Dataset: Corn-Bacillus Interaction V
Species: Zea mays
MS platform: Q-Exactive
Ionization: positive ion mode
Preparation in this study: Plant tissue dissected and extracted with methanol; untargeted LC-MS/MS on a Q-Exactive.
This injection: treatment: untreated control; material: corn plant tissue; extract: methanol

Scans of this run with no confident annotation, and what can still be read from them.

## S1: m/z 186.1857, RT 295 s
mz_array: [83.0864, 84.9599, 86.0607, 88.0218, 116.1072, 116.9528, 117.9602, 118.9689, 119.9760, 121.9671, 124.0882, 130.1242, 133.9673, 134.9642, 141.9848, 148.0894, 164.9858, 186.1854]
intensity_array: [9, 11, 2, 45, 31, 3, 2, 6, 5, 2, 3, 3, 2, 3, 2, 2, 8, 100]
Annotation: C11H24NO+; most likely C11H23NO as [M+H]+. No structure assigned.

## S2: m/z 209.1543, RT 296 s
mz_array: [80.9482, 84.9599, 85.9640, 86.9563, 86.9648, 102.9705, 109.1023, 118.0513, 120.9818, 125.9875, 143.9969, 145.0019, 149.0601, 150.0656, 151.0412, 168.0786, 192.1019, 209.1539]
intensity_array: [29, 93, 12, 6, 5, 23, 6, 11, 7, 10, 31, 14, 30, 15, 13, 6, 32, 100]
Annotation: Tentative composition C13H21O2+. The call may need more than this one scan. Much of the strong signal is not assigned to this ion.

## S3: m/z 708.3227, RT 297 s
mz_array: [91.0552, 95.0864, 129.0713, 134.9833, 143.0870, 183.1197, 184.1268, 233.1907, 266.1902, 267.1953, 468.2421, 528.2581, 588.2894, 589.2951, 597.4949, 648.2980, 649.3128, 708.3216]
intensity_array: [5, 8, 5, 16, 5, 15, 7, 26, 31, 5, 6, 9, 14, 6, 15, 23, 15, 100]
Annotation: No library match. Formula: undetermined. Precursor loses C6H12O6 to 528.2581.

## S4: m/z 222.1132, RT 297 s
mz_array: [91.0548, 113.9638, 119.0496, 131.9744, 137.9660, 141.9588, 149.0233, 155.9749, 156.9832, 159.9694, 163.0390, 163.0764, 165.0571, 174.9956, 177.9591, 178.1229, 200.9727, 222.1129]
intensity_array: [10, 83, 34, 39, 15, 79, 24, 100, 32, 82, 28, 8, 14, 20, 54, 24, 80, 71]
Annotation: Tentative composition C12H16NO3+. The call may need more than this one scan. Much of the strong signal is not assigned to this ion.

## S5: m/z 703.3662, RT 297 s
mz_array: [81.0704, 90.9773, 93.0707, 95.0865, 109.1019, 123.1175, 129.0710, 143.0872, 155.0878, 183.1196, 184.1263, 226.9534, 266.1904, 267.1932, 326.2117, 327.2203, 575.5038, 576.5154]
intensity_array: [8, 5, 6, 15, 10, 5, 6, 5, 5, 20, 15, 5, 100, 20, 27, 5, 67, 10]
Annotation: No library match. Formula: undetermined.

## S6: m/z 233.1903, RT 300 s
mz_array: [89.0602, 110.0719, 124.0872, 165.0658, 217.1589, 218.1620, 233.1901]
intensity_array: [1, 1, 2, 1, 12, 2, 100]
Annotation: Tentative composition C16H25O+. (p = 0.52).
Candidates for C16H24O [M+H]+, with the chance of each: 1-(3,5-ditert-butylphenyl)ethanone, CC(=O)c1cc(C(C)(C)C)cc(C(C)(C)C)c1, p=0.16; not listed, p=0.84
Peaks: 233.1901 precursor; 217.1589 C15H21O+ (loss of CH4)

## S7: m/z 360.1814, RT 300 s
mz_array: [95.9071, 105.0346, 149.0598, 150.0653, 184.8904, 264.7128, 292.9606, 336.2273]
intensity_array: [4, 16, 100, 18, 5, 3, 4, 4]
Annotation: Tentative composition C20H26NO5+. A better scan would help confirm this. (p = 0.80).
Peaks: 149.0598 C9H9O2+

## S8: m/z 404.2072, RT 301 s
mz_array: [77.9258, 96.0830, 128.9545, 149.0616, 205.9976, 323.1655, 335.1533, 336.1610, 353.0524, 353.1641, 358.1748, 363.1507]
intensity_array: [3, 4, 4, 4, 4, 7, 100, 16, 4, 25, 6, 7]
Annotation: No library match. Candidate ion formulas, none certain: C22H30NO6+ (56% of fragment height).
